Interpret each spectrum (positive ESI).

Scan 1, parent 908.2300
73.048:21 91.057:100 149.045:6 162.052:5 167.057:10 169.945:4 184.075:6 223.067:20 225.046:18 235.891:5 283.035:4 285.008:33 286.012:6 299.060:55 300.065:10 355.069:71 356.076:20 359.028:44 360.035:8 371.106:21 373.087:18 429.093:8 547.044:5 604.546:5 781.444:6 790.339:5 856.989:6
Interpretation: Likely siloxane background ion. It comes off at 6.0 min.

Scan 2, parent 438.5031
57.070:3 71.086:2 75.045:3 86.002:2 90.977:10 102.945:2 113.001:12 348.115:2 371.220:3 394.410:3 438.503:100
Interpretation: Formula: undetermined. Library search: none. It comes off at 6.0 min.

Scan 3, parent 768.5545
57.071:6[C4H9+] 61.947:2 65.031:2 67.055:3 69.070:3 71.086:5[C5H11+] 81.070:5[C6H9+] 83.086:5[C6H11+] 85.102:3 86.096:42[C5H12N+] 90.977:5 109.102:5[C8H13+] 121.103:3 125.001:3 137.134:3 146.982:100 184.073:89[C5H15NO4P+] 226.953:3 329.244:5 382.790:4 447.527:3 563.526:3 585.491:7 768.564:3
Interpretation: Ion formula C43H79NO8P+; adduct and structure open. Likely class: Glycerophospholipids. It comes off at 5.9 min.

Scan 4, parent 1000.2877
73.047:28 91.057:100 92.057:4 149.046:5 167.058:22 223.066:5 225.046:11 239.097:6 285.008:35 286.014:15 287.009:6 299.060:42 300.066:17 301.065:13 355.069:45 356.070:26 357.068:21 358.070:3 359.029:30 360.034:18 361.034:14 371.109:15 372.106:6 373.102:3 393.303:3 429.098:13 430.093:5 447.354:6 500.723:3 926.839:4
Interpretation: Likely siloxane background ion. It comes off at 6.6 min.

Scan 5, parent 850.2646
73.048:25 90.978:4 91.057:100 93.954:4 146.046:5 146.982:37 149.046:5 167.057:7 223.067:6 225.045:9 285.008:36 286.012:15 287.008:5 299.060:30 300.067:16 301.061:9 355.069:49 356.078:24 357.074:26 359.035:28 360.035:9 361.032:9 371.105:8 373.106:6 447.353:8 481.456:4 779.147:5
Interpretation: Likely siloxane background ion. It comes off at 6.0 min.

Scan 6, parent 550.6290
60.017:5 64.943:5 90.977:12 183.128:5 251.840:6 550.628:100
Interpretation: Likely inorganic or metal-containing ion. It comes off at 6.8 min.

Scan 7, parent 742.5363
57.071:7[C4H9+] 65.909:4 69.071:6[C5H9+] 71.086:5[C5H11+] 81.071:5[C6H9+] 85.944:3 86.096:31[C5H12N+] 95.086:6[C7H11+] 109.941:4 146.982:100[C2H5NaO4P+] 147.937:4 148.939:3 184.073:61 206.866:3 226.025:4 278.069:4 299.064:4 314.158:4 351.135:4 507.865:4 559.477:13 560.482:4 579.205:4 683.477:6
Interpretation: Likely formula C39H78NO8P ([M+Na]+, ion C39H78NNaO8P+). Likely class: Glycerophospholipids. It comes off at 5.9 min.

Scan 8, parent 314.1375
73.029:1 80.948:1 83.086:1 91.055:1 200.866:1 207.143:1 254.721:1 268.070:5 268.096:100[C16H14NO3+ (loss of C2H6O)] 268.303:2 269.099:20 286.077:4 286.106:67[C16H16NO4+ (loss of C2H4)] 287.109:12 314.140:1[precursor]
Interpretation: [M+H]+ of C18H19NO4; best candidate, uncertain: Coumarin 314, CCOC(=O)c1cc2cc3c4c(c2oc1=O)CCCN4CCC3. It comes off at 6.2 min.
Chance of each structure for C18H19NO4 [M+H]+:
- Coumarin 314, CCOC(=O)c1cc2cc3c4c(c2oc1=O)CCCN4CCC3 (0.63)
- not listed (0.37)

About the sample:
Acquired on: Q Exactive
Preparation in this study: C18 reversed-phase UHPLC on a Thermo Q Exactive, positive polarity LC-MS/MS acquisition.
Run type: standard
Method: C18 RP-UHPLC, positive mode, Q Exactive
Project: ONR HumanStudy
Repository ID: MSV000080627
